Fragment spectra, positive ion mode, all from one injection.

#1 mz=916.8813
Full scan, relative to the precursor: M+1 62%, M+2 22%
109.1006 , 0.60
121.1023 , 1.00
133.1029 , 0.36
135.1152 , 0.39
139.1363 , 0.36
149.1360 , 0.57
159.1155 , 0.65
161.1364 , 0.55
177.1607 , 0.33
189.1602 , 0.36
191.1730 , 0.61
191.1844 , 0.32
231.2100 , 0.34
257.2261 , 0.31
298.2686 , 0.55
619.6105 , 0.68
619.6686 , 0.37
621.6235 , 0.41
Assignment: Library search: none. Formula: undetermined. By mass alone: 133.1029 C10H13+. Observed at 666 s. Energy setting: 20.

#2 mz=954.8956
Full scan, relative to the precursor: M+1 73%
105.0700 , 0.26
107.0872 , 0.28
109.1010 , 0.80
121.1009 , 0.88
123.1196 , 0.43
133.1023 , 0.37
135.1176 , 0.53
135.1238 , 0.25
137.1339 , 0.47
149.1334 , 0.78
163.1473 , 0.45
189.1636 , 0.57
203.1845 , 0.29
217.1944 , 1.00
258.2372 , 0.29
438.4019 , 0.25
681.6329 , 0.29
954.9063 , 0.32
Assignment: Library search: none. Formula: undetermined. By mass alone: 149.1334 C11H17+, 137.1339 C10H17+, 133.1023 C10H13+, 109.1010 C8H13+, 105.0700 C8H9+. Observed at 666 s. Energy setting: 20.

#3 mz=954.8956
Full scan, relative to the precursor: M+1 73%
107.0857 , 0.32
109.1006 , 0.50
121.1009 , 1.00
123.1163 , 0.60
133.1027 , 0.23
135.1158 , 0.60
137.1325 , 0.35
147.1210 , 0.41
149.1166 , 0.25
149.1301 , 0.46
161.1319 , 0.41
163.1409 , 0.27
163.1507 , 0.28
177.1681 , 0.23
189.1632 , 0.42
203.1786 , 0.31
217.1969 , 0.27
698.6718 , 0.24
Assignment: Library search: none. Formula: undetermined. By mass alone: 137.1325 C10H17+, 133.1027 C10H13+, 107.0857 C8H11+. Observed at 666 s. Energy setting: 20.

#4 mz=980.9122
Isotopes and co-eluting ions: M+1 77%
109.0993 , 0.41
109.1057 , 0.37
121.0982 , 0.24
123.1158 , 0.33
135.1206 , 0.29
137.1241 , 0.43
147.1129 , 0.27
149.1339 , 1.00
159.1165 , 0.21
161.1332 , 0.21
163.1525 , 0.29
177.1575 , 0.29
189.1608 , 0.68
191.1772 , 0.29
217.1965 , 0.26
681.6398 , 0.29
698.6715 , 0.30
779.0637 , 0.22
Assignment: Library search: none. Formula: undetermined. By mass alone: 161.1332 C12H17+, 149.1339 C11H17+, 147.1129 C6H15N2O2+. Observed at 667 s. Energy setting: 20.

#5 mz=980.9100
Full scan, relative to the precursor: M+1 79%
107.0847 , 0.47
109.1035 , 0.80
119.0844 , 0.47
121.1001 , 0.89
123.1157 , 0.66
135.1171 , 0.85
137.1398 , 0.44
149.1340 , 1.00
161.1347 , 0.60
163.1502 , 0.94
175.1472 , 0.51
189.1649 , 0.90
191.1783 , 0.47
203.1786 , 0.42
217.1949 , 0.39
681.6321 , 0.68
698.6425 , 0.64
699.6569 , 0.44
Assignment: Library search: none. Formula: undetermined. By mass alone: 149.1340 C11H17+. Observed at 667 s. Energy setting: 20.

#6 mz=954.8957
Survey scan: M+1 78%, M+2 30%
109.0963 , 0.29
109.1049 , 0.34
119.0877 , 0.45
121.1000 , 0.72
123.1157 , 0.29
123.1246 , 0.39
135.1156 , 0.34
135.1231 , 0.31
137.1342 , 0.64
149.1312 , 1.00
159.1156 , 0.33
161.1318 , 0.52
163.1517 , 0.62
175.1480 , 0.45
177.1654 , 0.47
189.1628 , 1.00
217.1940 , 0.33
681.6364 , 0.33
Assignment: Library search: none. Formula: undetermined. Observed at 667 s. Energy setting: 20.

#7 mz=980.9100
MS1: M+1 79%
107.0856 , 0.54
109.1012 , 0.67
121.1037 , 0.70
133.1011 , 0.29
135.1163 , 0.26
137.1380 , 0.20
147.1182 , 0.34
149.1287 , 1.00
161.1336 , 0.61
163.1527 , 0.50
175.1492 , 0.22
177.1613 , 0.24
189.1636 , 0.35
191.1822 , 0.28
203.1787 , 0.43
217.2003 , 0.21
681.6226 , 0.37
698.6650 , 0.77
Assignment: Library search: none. Formula: undetermined. By mass alone: 161.1336 C12H17+, 149.1287 C6H17N2O2+, 147.1182 C11H15+, 133.1011 C10H13+, 109.1012 C8H13+, 107.0856 C8H11+. Observed at 667 s. Energy setting: 20.

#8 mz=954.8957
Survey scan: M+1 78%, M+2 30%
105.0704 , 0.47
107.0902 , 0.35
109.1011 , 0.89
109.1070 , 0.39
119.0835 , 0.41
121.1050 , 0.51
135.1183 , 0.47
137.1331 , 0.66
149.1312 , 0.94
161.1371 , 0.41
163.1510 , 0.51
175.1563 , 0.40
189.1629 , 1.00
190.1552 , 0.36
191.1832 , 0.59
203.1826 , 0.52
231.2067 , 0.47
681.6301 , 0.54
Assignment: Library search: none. Formula: undetermined. By mass alone: 137.1331 C10H17+, 109.1011 C8H13+, 105.0704 C8H9+. Observed at 667 s. Energy setting: 20.

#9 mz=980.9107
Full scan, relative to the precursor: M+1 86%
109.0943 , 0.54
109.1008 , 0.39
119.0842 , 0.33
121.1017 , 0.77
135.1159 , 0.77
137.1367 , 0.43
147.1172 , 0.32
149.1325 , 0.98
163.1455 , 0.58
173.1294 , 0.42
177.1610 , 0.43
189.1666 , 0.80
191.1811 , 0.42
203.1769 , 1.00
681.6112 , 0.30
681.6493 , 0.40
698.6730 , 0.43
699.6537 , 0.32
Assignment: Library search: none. Formula: undetermined. By mass alone: 149.1325 C11H17+, 147.1172 C11H15+. Observed at 668 s. Energy setting: 20.

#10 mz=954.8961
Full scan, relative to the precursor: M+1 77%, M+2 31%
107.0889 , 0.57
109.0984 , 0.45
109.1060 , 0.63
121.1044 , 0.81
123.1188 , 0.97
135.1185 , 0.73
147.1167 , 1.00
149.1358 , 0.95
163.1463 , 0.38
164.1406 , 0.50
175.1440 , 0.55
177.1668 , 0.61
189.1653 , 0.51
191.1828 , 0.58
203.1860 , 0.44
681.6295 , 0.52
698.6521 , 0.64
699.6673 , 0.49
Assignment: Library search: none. Formula: undetermined. Observed at 668 s. Energy setting: 20.

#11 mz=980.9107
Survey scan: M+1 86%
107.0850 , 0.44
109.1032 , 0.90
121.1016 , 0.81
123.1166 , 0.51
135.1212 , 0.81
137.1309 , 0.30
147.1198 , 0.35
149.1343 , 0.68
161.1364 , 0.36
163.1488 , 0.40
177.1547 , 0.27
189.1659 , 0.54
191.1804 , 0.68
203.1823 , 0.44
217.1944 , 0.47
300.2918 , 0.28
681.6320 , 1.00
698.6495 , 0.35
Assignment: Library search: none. Formula: undetermined. By mass alone: 163.1488 C12H19+. Observed at 668 s. Energy setting: 20.

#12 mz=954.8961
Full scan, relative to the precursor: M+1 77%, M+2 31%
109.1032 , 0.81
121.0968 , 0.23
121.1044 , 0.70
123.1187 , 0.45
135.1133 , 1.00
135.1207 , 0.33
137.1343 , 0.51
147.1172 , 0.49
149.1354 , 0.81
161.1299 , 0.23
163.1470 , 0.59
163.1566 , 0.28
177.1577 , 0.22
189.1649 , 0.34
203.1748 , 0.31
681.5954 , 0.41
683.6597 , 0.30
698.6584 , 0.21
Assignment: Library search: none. Formula: undetermined. By mass alone: 163.1566 C6H19N4O+, 147.1172 C11H15+. Observed at 668 s. Energy setting: 20.

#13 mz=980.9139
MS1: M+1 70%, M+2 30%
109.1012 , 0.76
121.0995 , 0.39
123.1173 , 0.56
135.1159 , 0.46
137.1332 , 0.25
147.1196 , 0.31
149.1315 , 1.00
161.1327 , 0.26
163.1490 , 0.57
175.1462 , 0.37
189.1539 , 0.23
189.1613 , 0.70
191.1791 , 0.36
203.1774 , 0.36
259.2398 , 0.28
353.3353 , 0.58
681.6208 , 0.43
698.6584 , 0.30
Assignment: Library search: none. Formula: undetermined. By mass alone: 163.1490 C12H19+, 161.1327 C12H17+, 137.1332 C10H17+, 123.1173 C9H15+, 109.1012 C8H13+. Observed at 669 s. Energy setting: 20.

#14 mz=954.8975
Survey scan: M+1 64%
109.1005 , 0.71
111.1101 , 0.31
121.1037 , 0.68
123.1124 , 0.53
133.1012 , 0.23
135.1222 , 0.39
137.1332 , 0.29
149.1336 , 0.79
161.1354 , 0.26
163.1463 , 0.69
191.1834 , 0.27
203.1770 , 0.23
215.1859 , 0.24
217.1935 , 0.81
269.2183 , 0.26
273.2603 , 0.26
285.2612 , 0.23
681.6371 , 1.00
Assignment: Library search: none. Formula: undetermined. By mass alone: 149.1336 C11H17+, 137.1332 C10H17+, 133.1012 C10H13+. Observed at 669 s. Energy setting: 20.

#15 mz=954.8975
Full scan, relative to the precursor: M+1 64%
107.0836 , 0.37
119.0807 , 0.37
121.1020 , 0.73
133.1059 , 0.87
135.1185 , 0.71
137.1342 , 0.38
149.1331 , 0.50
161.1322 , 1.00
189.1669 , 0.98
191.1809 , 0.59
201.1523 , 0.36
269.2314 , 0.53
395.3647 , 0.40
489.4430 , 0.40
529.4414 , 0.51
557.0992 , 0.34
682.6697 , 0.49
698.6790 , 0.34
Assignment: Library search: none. Formula: undetermined. By mass alone: 149.1331 C11H17+. Observed at 669 s. Energy setting: 20.

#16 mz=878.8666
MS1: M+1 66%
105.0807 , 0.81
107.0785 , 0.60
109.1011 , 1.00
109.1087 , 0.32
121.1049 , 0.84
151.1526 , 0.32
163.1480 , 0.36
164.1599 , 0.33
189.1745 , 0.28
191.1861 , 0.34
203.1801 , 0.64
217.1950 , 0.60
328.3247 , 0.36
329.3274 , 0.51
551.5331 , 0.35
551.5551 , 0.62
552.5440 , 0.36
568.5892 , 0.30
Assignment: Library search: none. Formula: undetermined. By mass alone: 109.1011 C8H13+. Observed at 671 s. Energy setting: 20.

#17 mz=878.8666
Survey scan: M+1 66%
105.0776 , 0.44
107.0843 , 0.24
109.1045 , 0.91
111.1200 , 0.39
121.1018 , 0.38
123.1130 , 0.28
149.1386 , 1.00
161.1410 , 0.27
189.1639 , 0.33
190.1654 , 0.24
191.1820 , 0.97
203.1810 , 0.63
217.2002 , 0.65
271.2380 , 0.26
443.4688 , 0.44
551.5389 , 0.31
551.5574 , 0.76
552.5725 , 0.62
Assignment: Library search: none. Formula: undetermined. By mass alone: 161.1410 C6H17N4O+. Observed at 671 s. Energy setting: 20.

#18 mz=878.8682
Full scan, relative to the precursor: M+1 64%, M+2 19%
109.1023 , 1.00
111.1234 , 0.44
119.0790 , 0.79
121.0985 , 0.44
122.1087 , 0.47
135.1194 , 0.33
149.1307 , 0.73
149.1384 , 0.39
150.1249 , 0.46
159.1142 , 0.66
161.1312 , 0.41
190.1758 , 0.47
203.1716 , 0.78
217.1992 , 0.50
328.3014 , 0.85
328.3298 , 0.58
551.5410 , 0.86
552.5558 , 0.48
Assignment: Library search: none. Formula: undetermined. By mass alone: 109.1023 C8H13+. Observed at 672 s. Energy setting: 20.

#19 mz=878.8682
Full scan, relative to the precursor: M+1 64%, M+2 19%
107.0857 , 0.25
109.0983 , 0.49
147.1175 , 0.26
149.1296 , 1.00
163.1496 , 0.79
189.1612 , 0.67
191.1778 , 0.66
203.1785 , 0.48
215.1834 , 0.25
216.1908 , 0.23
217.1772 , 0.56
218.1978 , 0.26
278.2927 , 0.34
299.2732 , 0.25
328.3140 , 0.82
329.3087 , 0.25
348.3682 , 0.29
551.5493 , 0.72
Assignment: Best ion formula, uncertain: C60H112NO2+. Much of the strong signal is not assigned to this ion. Observed at 672 s. Energy setting: 20.

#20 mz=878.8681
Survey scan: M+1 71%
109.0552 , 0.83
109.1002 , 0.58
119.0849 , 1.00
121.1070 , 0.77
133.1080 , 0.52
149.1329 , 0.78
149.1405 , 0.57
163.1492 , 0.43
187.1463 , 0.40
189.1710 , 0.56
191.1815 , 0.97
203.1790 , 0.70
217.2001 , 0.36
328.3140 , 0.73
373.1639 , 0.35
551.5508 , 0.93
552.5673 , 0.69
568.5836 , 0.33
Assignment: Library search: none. Formula: undetermined. By mass alone: 163.1492 C12H19+, 149.1405 C5H17N4O+, 149.1329 C11H17+. Observed at 672 s. Energy setting: 20.

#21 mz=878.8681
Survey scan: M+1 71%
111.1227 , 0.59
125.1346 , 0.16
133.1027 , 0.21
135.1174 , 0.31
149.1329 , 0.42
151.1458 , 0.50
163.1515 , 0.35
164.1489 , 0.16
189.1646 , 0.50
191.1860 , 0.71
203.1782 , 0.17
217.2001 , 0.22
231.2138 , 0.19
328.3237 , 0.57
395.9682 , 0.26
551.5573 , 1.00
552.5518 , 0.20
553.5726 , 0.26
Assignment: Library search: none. Formula: undetermined. By mass alone: 149.1329 C11H17+, 133.1027 C10H13+. Observed at 672 s. Energy setting: 20.

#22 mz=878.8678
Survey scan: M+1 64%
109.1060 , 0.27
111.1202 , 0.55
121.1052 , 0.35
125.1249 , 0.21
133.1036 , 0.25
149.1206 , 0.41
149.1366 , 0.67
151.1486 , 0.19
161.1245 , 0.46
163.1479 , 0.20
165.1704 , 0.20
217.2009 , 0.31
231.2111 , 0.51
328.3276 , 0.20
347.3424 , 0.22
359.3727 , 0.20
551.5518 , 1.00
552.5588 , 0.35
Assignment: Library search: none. Formula: undetermined. By mass alone: 151.1486 C11H19+. Observed at 673 s. Energy setting: 20.

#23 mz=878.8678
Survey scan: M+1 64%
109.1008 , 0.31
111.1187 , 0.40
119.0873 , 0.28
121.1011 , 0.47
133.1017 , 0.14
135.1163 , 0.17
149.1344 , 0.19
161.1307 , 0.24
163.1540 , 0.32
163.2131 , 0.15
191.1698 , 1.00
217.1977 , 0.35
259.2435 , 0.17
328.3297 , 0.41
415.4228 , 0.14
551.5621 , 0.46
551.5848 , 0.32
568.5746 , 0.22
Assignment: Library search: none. Formula: undetermined. By mass alone: 133.1017 C10H13+. Observed at 673 s. Energy setting: 20.

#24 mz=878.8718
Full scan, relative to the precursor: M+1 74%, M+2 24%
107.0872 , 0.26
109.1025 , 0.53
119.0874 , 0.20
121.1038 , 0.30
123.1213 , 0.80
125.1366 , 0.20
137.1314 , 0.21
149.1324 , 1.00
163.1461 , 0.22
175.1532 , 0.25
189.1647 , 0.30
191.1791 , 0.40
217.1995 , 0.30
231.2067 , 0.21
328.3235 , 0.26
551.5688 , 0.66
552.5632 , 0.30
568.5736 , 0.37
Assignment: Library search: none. Formula: undetermined. By mass alone: 109.1025 C8H13+. Observed at 673 s. Energy setting: 20.

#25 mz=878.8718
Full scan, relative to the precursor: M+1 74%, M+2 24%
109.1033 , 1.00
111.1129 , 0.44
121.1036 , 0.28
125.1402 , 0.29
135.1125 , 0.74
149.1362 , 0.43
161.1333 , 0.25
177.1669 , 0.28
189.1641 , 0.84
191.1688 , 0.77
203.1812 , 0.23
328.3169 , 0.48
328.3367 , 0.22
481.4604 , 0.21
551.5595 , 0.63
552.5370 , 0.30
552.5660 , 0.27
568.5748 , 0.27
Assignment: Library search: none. Formula: undetermined. By mass alone: 161.1333 C12H17+. Observed at 674 s. Energy setting: 20.

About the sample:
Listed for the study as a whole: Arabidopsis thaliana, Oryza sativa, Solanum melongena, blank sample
Acquired on: Waters XEVO-G2QTOF
Title: A lipidome atlas in MS-DIAL 4 (Plants study)
